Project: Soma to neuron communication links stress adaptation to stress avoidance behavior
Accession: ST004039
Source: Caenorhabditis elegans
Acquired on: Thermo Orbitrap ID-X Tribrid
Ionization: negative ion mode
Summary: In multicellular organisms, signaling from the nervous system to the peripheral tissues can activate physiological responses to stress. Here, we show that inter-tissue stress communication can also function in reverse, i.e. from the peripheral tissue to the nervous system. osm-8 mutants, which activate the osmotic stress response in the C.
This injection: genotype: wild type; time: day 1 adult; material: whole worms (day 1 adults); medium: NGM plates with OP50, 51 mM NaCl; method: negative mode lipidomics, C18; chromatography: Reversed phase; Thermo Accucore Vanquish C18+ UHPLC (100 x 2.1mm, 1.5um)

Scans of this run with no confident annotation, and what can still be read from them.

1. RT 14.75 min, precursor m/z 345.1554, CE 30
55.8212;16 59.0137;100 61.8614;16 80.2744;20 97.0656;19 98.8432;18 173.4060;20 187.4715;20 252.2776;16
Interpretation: Best ion formula, uncertain: C16H25O8-. Much of the strong signal is not assigned to this ion. The spectrum may be mixed.

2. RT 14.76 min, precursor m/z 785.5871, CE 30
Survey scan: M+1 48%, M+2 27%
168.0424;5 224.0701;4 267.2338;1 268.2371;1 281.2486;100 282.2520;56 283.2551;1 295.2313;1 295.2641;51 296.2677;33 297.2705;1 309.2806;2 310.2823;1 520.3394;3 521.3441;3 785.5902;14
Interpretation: Probably PC 36:2, C44H84NO8P, as [M-H]-. The selected precursor is its M+1 isotope peak. (p = 0.89)

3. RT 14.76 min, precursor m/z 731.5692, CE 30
78.9589;5[O3P-] 140.0116;25[C2H7NO4P-] 196.0377;4 197.0417;1 253.2162;2 267.2329;17[C17H31O2-] 268.2363;12 269.2484;37[C17H33O2-] 269.2859;2 270.2521;25 281.2486;100[C18H33O2-] 282.2520;81 283.2632;6 284.2670;4 295.2639;1 449.2876;2 466.2931;3 467.2961;4
Interpretation: A weak lead: PE-Cer 38:1;O3, C40H81N2O7P, [M-H]-. (p = 0.72) The spectrum may be mixed.

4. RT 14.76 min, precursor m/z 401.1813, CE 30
54.3504;18 59.0137;100[C2H3O2-] 59.0844;17 64.5667;18 154.5509;16 318.0269;16
Interpretation: Best ion formula, uncertain: C19H29O9-. (p = 0.55) The spectrum may be mixed.

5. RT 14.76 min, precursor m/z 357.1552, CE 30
59.0140;100[C2H3O2-] 87.0090;32[C3H3O3-] 141.3061;31 196.0625;35
Interpretation: Ion formula C17H25O8-; adduct and structure open. A better scan would help confirm this. (p = 0.95) The spectrum may be mixed.

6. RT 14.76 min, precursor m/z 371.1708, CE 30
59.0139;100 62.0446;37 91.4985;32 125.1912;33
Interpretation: Ion formula C18H27O8-; adduct and structure open. A better scan would help confirm this. Much of the strong signal is not assigned to this ion. The spectrum may be mixed.

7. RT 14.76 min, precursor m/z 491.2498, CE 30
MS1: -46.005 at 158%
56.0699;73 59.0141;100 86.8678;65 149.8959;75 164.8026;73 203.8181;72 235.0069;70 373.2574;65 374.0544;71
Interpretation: Best ion formula, uncertain: C23H39O11-. A better scan would help confirm this. Much of the strong signal is not assigned to this ion.

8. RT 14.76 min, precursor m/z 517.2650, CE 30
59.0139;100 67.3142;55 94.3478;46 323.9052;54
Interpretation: Best ion formula, uncertain: C25H41O11-. A better scan would help confirm this. Much of the strong signal is not assigned to this ion. The spectrum may be mixed.

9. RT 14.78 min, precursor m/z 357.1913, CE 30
54.2308;41 59.0139;100[C2H3O2-] 77.6541;36 87.0092;83[C3H3O3-] 198.2138;41
Interpretation: Ion formula C18H29O7-; adduct and structure open. (p = 0.94) The spectrum may be mixed.

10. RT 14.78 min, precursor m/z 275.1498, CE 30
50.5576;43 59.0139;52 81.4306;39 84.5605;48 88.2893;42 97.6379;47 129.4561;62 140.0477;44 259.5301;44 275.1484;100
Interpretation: Best ion formula, uncertain: C13H23O6-. A better scan would help confirm this. Much of the strong signal is not assigned to this ion. The spectrum may be mixed.

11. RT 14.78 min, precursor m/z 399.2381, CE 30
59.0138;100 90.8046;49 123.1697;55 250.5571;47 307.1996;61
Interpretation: Ion formula C21H35O7-; adduct and structure open. A better scan would help confirm this. Much of the strong signal is not assigned to this ion. The spectrum may be mixed.

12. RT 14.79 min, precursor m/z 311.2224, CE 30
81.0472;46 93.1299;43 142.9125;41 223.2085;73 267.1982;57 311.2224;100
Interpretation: Best ion formula, uncertain: C18H31O4-. The spectrum may be mixed.

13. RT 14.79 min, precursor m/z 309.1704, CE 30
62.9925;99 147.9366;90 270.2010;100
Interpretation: Best ion formula, uncertain: C17H25O5-. Another ion of the same compound would help confirm this. Much of the strong signal is not assigned to this ion. The spectrum may be mixed.

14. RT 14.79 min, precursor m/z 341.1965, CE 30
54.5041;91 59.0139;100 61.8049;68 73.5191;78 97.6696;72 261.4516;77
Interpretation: Best ion formula, uncertain: C18H29O6-. A better scan would help confirm this. Much of the strong signal is not assigned to this ion. The spectrum may be mixed.

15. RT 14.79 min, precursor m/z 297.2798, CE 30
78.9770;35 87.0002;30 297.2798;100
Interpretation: Best ion formula, uncertain: C19H37O2-. A better scan would help confirm this. The spectrum may be mixed.
